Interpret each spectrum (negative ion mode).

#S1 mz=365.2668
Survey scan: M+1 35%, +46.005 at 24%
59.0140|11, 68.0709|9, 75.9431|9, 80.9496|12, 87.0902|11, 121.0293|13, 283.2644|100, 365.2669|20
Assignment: Candidate ion formulas, none certain: C20H36F3O2- 0.14. Elutes at 17.9 min. Collision energy 30.

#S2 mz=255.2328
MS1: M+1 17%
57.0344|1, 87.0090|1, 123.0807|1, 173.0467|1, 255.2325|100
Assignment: Best ion formula, uncertain: C16H31O2-. Elutes at 17.9 min. Collision energy 30.

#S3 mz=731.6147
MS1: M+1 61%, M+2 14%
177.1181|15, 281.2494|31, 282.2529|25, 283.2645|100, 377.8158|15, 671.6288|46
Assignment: Candidate ion formulas, none certain: C41H83N2O8- 0.57. If right, neutral C39H80N2O6, [M+CH3COO]-. Assuming C41H83N2O8-: peaks explained: 283.2645 C18H35O2-, 281.2494 C18H33O2-. Elutes at 17.9 min. Collision energy 30.

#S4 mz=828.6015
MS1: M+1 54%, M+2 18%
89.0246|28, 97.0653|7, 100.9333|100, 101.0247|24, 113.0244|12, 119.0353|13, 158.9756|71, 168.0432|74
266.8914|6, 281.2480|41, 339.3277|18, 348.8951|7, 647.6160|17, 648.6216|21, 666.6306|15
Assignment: No confident match or formula. Elutes at 17.9 min. Collision energy 30.

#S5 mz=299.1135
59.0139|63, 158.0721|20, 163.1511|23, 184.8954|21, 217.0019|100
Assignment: Best ion formula, uncertain: C14H19O7-. This scan alone may not settle the call. The spectrum may be mixed. Elutes at 18.0 min. Collision energy 30.

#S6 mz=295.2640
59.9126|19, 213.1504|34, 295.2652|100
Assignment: The ion is C19H35O2-. Possibly formed in the source. The spectrum may be mixed. Elutes at 18.0 min. Collision energy 30.

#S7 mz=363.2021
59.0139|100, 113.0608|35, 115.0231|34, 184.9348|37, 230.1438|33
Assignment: Best ion formula, uncertain: C17H31O8-. Estimated probability 0.85. The spectrum may be mixed. Elutes at 18.0 min. Collision energy 30.
Fragment ions: 59.0139: C2H3O2-; 113.0608: C6H9O2-

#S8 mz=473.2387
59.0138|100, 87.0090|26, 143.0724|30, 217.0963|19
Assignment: Best ion formula, uncertain: C23H37O10-. Another ion of the same compound would help confirm this. Estimated probability 0.53. The spectrum may be mixed. Elutes at 18.0 min. Collision energy 30.
Fragment ions: 59.0138: C2H3O2-; 87.0090: C3H3O3-

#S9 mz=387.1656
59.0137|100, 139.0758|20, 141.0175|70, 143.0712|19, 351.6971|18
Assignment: Best ion formula, uncertain: C18H27O9-. Estimated probability 0.85. The spectrum may be mixed. Elutes at 18.0 min. Collision energy 30.
Fragment ions: 59.0137: C2H3O2-; 139.0758: C8H11O2-; 143.0712: C7H11O3-

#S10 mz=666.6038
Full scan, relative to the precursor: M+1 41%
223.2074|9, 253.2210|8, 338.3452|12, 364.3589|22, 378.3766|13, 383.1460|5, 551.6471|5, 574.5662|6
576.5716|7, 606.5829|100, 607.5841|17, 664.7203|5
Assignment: The ion is C41H80NO5-. Likely class: Sphingolipids. This scan alone may not settle the call. Estimated probability 0.95. Elutes at 18.0 min. Collision energy 30.
Fragment ions: 223.2074: C15H27O-; 364.3589: C24H46NO-; 576.5716: C38H74NO2-; 606.5829: C39H76NO3-

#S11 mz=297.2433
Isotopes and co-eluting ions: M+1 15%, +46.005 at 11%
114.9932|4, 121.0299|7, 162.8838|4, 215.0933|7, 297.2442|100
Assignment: The ion is C18H33O3-. This scan alone may not settle the call. Elutes at 18.0 min. Collision energy 30.

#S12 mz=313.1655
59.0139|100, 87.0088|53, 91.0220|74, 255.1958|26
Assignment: Best ion formula, uncertain: C16H25O6-. This scan alone may not settle the call. Estimated probability 0.79. The spectrum may be mixed. Elutes at 18.0 min. Collision energy 30.
Fragment ions: 59.0139: C2H3O2-; 87.0088: C3H3O3-

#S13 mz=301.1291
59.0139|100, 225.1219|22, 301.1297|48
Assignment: The ion is C14H21O7-. This scan alone may not settle the call. Estimated probability 0.93. The spectrum may be mixed. Elutes at 18.0 min. Collision energy 30.
Fragment ions: 59.0139: C2H3O2-; 301.1297: precursor

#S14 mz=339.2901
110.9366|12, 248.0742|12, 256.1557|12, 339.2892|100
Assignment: Best ion formula, uncertain: C21H39O3-. The spectrum may be mixed. Elutes at 18.0 min. Collision energy 30.

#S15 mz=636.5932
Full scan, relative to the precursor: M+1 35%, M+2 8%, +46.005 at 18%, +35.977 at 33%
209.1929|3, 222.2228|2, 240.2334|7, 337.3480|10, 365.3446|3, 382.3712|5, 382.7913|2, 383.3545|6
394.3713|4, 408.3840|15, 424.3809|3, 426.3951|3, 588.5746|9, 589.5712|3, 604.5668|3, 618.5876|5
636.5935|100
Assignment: C40H78NO4-; most likely C40H79NO4 as [M-H]-. No structure assigned. Elutes at 18.0 min. Collision energy 30.

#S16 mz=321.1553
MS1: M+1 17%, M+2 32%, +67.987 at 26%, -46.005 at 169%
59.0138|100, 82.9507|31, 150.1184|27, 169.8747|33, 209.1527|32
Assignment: The ion is C14H25O8-. This scan alone may not settle the call. Elutes at 18.0 min. Collision energy 30.

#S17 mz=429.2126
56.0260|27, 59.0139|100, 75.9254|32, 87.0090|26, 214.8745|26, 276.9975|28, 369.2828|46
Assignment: Best ion formula, uncertain: C21H33O9-. This scan alone may not settle the call. Estimated probability 0.71. The spectrum may be mixed. Elutes at 18.0 min. Collision energy 30.
Fragment ions: 59.0139: C2H3O2-; 87.0090: C3H3O3-

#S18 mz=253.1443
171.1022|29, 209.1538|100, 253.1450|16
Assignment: C14H21O4-; most likely C14H22O4 as [M-H]-. No structure assigned. Estimated probability 0.79. The spectrum may be mixed. Elutes at 18.0 min. Collision energy 30.
Fragment ions: 171.1022: C9H15O3-; 209.1538: C13H21O2-; 253.1450: precursor
Ranked candidates for C14H22O4 [M-H]-: C=C1C(=O)OC(CCCCCCCC)C1C(=O)O 14%; other 86%

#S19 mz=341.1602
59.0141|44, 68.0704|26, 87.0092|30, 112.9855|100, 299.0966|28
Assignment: Best ion formula, uncertain: C17H25O7-. Some main peaks are unassigned, so the spectrum may be mixed. The spectrum may be mixed. Elutes at 18.0 min. Collision energy 30.

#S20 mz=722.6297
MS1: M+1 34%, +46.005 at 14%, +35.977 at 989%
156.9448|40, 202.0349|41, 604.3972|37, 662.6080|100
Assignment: Likely the lipid Cer 42:2;O3 (C42H81NO4, [M+CH3COO]-). Estimated probability 0.72. Elutes at 18.0 min. Collision energy 30.
Fragment ions: 202.0349: C7H8NO6-; 662.6080: C42H80NO4-

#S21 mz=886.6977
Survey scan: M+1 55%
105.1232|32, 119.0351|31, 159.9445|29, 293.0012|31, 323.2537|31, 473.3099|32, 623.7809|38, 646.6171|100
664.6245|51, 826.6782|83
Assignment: The ion is C50H96NO11-. Elutes at 18.0 min. Collision energy 30.

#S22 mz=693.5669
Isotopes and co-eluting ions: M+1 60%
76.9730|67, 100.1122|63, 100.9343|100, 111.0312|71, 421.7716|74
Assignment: Likely inorganic or metal-containing ion. Estimated probability 0.65. Elutes at 18.0 min. Collision energy 30.

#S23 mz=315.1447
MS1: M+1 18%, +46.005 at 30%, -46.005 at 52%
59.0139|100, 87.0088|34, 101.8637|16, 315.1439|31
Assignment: The ion is C15H23O7-. This scan alone may not settle the call. Estimated probability 0.93. Elutes at 18.0 min. Collision energy 30.
Fragment ions: 59.0139: C2H3O2-; 87.0088: C3H3O3-; 315.1439: precursor

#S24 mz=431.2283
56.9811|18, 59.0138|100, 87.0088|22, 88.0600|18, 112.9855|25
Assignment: The ion is C21H35O9-. This scan alone may not settle the call. Estimated probability 0.98. The spectrum may be mixed. Elutes at 18.0 min. Collision energy 30.
Fragment ions: 59.0138: C2H3O2-; 87.0088: C3H3O3-

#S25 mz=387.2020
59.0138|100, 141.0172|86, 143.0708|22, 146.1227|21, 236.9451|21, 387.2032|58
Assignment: Best ion formula, uncertain: C19H31O8-. The spectrum may be mixed. Elutes at 18.0 min. Collision energy 30.

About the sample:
Acquired on: Thermo Orbitrap ID-X Tribrid
Study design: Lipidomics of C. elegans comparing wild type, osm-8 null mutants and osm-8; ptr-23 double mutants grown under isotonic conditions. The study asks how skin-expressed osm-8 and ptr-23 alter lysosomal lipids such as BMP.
Method: negative mode lipidomics, C18
Run type: pooled QC
Sample: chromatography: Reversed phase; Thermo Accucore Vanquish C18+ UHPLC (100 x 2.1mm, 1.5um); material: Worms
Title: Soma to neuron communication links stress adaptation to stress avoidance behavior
